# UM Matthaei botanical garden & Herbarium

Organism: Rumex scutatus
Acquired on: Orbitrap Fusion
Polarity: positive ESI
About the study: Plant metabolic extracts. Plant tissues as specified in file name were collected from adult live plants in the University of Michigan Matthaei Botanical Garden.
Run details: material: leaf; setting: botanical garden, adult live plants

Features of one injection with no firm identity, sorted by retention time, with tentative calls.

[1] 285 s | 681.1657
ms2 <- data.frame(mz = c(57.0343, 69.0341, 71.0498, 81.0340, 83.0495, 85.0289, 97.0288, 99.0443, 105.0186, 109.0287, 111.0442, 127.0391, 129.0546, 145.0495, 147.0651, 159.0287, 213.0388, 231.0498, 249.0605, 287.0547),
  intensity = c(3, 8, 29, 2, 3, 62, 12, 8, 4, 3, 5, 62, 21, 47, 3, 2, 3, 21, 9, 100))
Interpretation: [M+H]+ of C30H32O18; a weak lead is Kaempferol 3-(6G-malonylneohesperidoside), CC1OC(OC2C(Oc3c(-c4ccc(O)cc4)oc4cc(O)cc(O)c4c3=O)OC(COC(=O)CC(=O)O)C(O)C2O)C(O)C(O)C1O or something close to it.
Candidates for C30H32O18 [M+H]+, with the chance of each: 18% Kaempferol 3-(6G-malonylneohesperidoside), CC1OC(OC2C(Oc3c(-c4ccc(O)cc4)oc4cc(O)cc(O)c4c3=O)OC(COC(=O)CC(=O)O)C(O)C2O)C(O)C(O)C1O; 82% none of these
Fragment ions: 69.0341 = C4H5O+; 71.0498 = C4H7O+; 85.0289 = C4H5O2+; 97.0288 = C5H5O2+; 99.0443 = C5H7O2+; 111.0442 = C6H7O2+; 127.0391 = C6H7O3+; 129.0546 = C6H9O3+; 145.0495 = C6H9O4+; 231.0498 = C9H11O7+; 249.0605 = C9H13O8+; 287.0547 = C15H11O6+

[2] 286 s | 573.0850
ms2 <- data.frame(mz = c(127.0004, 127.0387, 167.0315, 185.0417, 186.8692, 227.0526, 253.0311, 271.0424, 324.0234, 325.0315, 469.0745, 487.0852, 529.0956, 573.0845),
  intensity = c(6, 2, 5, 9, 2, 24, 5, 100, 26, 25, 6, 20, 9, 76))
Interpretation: [M+Na]+ of C24H22O15; a weak lead is Quercetin 3-O-malonylglucoside, O=C(O)CC(=O)OCC1OC(Oc2c(-c3ccc(O)c(O)c3)oc3cc(O)cc(O)c3c2=O)C(O)C(O)C1O or something close to it. Class: Flavonoids.
Candidates for C24H22O15 [M+Na]+, with the chance of each: 54% Quercetin 3-O-malonylglucoside, O=C(O)CC(=O)OCC1OC(Oc2c(-c3ccc(O)c(O)c3)oc3cc(O)cc(O)c3c2=O)C(O)C(O)C1O; 7% O=C(O)CC(=O)OC1C(O)C(CO)OC(Oc2c(-c3ccc(O)c(O)c3)oc3cc(O)cc(O)c3c2=O)C1O; 5% O=C(O)CC(=O)OC1C(Oc2c(-c3ccc(O)c(O)c3)oc3cc(O)cc(O)c3c2=O)OC(CO)C(O)C1O; 34% none of these
Fragment ions: 127.0004 = C3H4NaO4+; 167.0315 = C6H8NaO4+; 185.0417 = C6H10NaO5+; 227.0526 = C8H12NaO6+; 253.0311 = C9H10NaO7+; 271.0424 = C9H12NaO8+; 324.0234 = C15H9NaO7+•; 325.0315 = C15H10NaO7+; 487.0852 = C21H20NaO12+ (C3H2O3 lost); 529.0956 = C23H22NaO13+ (CO2 lost); 573.0845 = precursor

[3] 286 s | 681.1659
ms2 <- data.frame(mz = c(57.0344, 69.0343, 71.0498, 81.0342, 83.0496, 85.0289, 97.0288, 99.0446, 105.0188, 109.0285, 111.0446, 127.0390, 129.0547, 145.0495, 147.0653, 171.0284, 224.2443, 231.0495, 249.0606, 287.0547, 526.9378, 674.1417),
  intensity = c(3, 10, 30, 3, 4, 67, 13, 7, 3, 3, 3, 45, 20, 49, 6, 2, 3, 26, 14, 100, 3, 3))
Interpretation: [M+H]+ of C30H32O18; a weak lead is Kaempferol 3-(6G-malonylneohesperidoside), CC1OC(OC2C(Oc3c(-c4ccc(O)cc4)oc4cc(O)cc(O)c4c3=O)OC(COC(=O)CC(=O)O)C(O)C2O)C(O)C(O)C1O or something close to it. Class: Flavonoids.
Candidates for C30H32O18 [M+H]+, with the chance of each: 18% Kaempferol 3-(6G-malonylneohesperidoside), CC1OC(OC2C(Oc3c(-c4ccc(O)cc4)oc4cc(O)cc(O)c4c3=O)OC(COC(=O)CC(=O)O)C(O)C2O)C(O)C(O)C1O; 82% none of these
Fragment ions: 69.0343 = C4H5O+; 71.0498 = C4H7O+; 85.0289 = C4H5O2+; 97.0288 = C5H5O2+; 99.0446 = C5H7O2+; 127.0390 = C6H7O3+; 129.0547 = C6H9O3+; 145.0495 = C6H9O4+; 147.0653 = C6H11O4+; 231.0495 = C9H11O7+; 249.0606 = C9H13O8+; 287.0547 = C15H11O6+

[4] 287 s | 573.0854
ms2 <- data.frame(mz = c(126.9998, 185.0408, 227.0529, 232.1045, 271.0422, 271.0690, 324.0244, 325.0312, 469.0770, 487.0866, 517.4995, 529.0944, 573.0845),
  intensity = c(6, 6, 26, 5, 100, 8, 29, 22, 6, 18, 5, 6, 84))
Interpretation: [M+Na]+ of C24H22O15; a weak lead is Quercetin 3-O-malonylglucoside, O=C(O)CC(=O)OCC1OC(Oc2c(-c3ccc(O)c(O)c3)oc3cc(O)cc(O)c3c2=O)C(O)C(O)C1O or something close to it.
Candidates for C24H22O15 [M+Na]+, with the chance of each: 54% Quercetin 3-O-malonylglucoside, O=C(O)CC(=O)OCC1OC(Oc2c(-c3ccc(O)c(O)c3)oc3cc(O)cc(O)c3c2=O)C(O)C(O)C1O; 7% O=C(O)CC(=O)OC1C(O)C(CO)OC(Oc2c(-c3ccc(O)c(O)c3)oc3cc(O)cc(O)c3c2=O)C1O; 5% O=C(O)CC(=O)OC1C(Oc2c(-c3ccc(O)c(O)c3)oc3cc(O)cc(O)c3c2=O)OC(CO)C(O)C1O; 34% none of these
Fragment ions: 126.9998 = C3H4NaO4+; 227.0529 = C8H12NaO6+; 271.0422 = C9H12NaO8+; 324.0244 = C15H9NaO7+•; 325.0312 = C15H10NaO7+; 529.0944 = C23H22NaO13+ (CO2 lost); 573.0845 = precursor

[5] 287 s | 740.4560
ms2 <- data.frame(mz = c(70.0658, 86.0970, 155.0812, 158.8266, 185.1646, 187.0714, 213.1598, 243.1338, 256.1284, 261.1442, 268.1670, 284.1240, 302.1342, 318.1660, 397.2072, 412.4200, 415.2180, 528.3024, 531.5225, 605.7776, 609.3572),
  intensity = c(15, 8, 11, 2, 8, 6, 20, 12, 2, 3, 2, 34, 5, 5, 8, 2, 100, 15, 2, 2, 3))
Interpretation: Low-mass fragments fit 86.0970 C5H12N+, 70.0658 C4H8N+. Commonly read as 70.0658 (proline immonium), though other structures fit.

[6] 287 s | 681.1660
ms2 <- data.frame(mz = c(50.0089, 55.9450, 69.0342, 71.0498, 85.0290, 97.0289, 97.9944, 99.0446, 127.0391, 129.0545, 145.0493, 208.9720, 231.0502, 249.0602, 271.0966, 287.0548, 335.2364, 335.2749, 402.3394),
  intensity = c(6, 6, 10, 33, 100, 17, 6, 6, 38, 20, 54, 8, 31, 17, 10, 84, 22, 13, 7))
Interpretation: [M+H]+ of C30H32O18; a weak lead is Kaempferol 3-(6G-malonylneohesperidoside), CC1OC(OC2C(Oc3c(-c4ccc(O)cc4)oc4cc(O)cc(O)c4c3=O)OC(COC(=O)CC(=O)O)C(O)C2O)C(O)C(O)C1O or something close to it.
Candidates for C30H32O18 [M+H]+, with the chance of each: 18% Kaempferol 3-(6G-malonylneohesperidoside), CC1OC(OC2C(Oc3c(-c4ccc(O)cc4)oc4cc(O)cc(O)c4c3=O)OC(COC(=O)CC(=O)O)C(O)C2O)C(O)C(O)C1O; 82% none of these
Fragment ions: 69.0342 = C4H5O+; 71.0498 = C4H7O+; 85.0290 = C4H5O2+; 97.0289 = C5H5O2+; 99.0446 = C5H7O2+; 127.0391 = C6H7O3+; 129.0545 = C6H9O3+; 145.0493 = C6H9O4+; 231.0502 = C9H11O7+; 249.0602 = C9H13O8+; 271.0966 = C16H15O4+; 287.0548 = C15H11O6+

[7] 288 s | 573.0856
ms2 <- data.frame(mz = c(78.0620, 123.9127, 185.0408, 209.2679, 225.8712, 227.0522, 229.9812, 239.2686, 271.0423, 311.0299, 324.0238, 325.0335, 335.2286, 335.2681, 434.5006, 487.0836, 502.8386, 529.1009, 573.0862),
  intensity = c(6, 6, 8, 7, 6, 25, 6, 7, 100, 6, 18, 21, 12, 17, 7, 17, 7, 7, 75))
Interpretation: The ion is C24H22NaO15+. A better scan would help confirm this.
Candidates for C24H22O15 [M+Na]+, with the chance of each: 14% COC(=O)C(=O)OCC1OC(Oc2c(-c3ccc(O)c(O)c3)oc3cc(O)cc(O)c3c2=O)C(O)C(O)C1O; 12% Quercetin 3-O-malonylglucoside, O=C(O)CC(=O)OCC1OC(Oc2c(-c3ccc(O)c(O)c3)oc3cc(O)cc(O)c3c2=O)C(O)C(O)C1O; 5% O=C(O)CC(=O)OC1C(Oc2c(-c3ccc(O)c(O)c3)oc3cc(O)cc(O)c3c2=O)OC(CO)C(O)C1O; 4% O=C(O)CC(=O)OC1C(O)C(CO)OC(Oc2c(-c3ccc(O)c(O)c3)oc3cc(O)cc(O)c3c2=O)C1O; 65% none of these
Fragment ions: 227.0522 = C8H12NaO6+; 271.0423 = C9H12NaO8+; 324.0238 = C15H9NaO7+•; 487.0836 = C21H20NaO12+ (C3H2O3 lost); 573.0862 = precursor

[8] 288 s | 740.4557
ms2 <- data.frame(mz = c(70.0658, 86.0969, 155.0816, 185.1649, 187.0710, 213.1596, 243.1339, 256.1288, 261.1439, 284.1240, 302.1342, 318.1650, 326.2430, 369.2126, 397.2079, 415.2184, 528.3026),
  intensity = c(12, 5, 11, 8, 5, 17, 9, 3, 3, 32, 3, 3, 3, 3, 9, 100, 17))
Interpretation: Low-mass fragments fit 155.0816 C7H11N2O2+, 86.0969 C5H12N+, 70.0658 C4H8N+.

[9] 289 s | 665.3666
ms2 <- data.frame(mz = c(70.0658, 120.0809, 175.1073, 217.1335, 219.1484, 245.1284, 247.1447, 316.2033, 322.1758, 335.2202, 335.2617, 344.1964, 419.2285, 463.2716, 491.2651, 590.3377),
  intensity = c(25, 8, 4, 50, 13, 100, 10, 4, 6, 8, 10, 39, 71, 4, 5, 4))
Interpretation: Tentative composition C35H49N6O7+.
Fragment ions: 70.0658 = C4H8N+; 120.0809 = C8H10N+; 175.1073 = C7H15N2O3+; 217.1335 = C13H17N2O+; 245.1284 = C14H17N2O2+; 247.1447 = C14H19N2O2+; 322.1758 = C16H24N3O4+; 344.1964 = C19H26N3O3+; 419.2285 = C21H31N4O5+; 491.2651 = C28H35N4O4+ (C7H14N2O3 lost)

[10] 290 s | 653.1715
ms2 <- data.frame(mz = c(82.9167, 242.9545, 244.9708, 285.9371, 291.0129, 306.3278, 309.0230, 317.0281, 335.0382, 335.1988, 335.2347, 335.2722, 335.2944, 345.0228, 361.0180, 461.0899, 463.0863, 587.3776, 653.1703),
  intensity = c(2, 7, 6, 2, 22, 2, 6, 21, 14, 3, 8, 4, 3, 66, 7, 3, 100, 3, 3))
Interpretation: [M+H]+ of C29H32O17; a weak lead is CC(=O)OC1C(Oc2c(-c3ccc(O)c(O)c3)oc3cc(O)cc(O)c3c2=O)OC(COC2OC(C)C(O)C(O)C2O)C(O)C1O or something close to it. Class: Flavonoids. A better scan would help confirm this.
Candidates for C29H32O17 [M+H]+, with the chance of each: 17% CC(=O)OC1C(Oc2c(-c3ccc(O)c(O)c3)oc3cc(O)cc(O)c3c2=O)OC(COC2OC(C)C(O)C(O)C2O)C(O)C1O; 3% CC(=O)OCC1OC(OC2C(C)OC(Oc3c(-c4ccc(O)c(O)c4)oc4cc(O)cc(O)c4c3=O)C(O)C2O)C(O)C(O)C1O; 80% none of these
Fragment ions: 291.0129 = C13H7O8+; 309.0230 = C13H9O9+; 317.0281 = C15H9O8+; 345.0228 = C16H9O9+; 361.0180 = C16H9O10+; 463.0863 = C21H19O12+ (C8H14O5 lost); 653.1703 = precursor

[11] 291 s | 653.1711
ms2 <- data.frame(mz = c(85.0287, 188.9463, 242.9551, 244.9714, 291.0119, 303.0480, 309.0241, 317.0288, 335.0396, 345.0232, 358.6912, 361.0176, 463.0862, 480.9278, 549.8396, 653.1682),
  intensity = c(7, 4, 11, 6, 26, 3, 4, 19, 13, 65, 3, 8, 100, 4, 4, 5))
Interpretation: [M+H]+ of C29H32O17; a weak lead is CC(=O)OC1C(Oc2c(-c3ccc(O)c(O)c3)oc3cc(O)cc(O)c3c2=O)OC(COC2OC(C)C(O)C(O)C2O)C(O)C1O or something close to it. A better scan would help confirm this.
Candidates for C29H32O17 [M+H]+, with the chance of each: 17% CC(=O)OC1C(Oc2c(-c3ccc(O)c(O)c3)oc3cc(O)cc(O)c3c2=O)OC(COC2OC(C)C(O)C(O)C2O)C(O)C1O; 3% CC(=O)OCC1OC(OC2C(C)OC(Oc3c(-c4ccc(O)c(O)c4)oc4cc(O)cc(O)c4c3=O)C(O)C2O)C(O)C(O)C1O; 80% none of these
Fragment ions: 85.0287 = C4H5O2+; 309.0241 = C13H9O9+; 317.0288 = C15H9O8+; 335.0396 = C15H11O9+; 345.0232 = C16H9O9+; 361.0176 = C16H9O10+; 463.0862 = C21H19O12+ (C8H14O5 lost); 653.1682 = precursor

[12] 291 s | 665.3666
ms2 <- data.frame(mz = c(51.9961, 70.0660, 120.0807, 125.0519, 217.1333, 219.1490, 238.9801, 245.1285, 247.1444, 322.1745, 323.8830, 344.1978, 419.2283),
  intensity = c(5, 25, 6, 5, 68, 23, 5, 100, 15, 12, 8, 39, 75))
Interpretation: Tentative composition C35H49N6O7+.
Fragment ions: 70.0660 = C4H8N+; 120.0807 = C8H10N+; 217.1333 = C13H17N2O+; 219.1490 = C13H19N2O+; 245.1285 = C14H17N2O2+; 247.1444 = C14H19N2O2+; 344.1978 = C19H26N3O3+; 419.2283 = C21H31N4O5+

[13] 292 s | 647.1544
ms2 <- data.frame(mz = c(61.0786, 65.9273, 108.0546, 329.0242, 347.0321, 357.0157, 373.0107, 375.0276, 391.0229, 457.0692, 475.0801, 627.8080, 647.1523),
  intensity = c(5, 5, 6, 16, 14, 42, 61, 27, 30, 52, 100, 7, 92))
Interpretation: Tentative formulas, best first: C35H28NaO11+, score 0.12.

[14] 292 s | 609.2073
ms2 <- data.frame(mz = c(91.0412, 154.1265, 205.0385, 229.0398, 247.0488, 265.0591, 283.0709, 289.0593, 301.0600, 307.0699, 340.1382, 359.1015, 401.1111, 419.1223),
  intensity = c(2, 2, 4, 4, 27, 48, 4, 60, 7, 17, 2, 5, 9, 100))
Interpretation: Tentative formulas, best first: C31H33N2O11+, score 0.11.

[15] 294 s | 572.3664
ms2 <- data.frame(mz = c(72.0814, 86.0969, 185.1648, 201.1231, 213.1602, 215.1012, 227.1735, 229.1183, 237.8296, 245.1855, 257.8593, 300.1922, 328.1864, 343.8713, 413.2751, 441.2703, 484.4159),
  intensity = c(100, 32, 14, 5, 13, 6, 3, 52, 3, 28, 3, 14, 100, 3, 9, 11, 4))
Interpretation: [M+H]+ of C27H49N5O8; a weak lead is CCC(C)C(N)C(=O)NC(C(=O)NC(CC(=O)O)C(=O)NC(C(=O)NC(C(=O)O)C(C)CC)C(C)CC)C(C)C or something close to it.
Fragment ions: 72.0814 = C4H10N+; 86.0969 = C5H12N+; 185.1648 = C10H21N2O+; 201.1231 = C9H17N2O3+; 213.1602 = C11H21N2O2+; 229.1183 = C10H17N2O4+; 245.1855 = C12H25N2O3+; 300.1922 = C14H26N3O4+; 328.1864 = C15H26N3O5+; 413.2751 = C20H37N4O5+ (C7H13NO3 lost); 441.2703 = C21H37N4O6+ (C6H13NO2 lost)
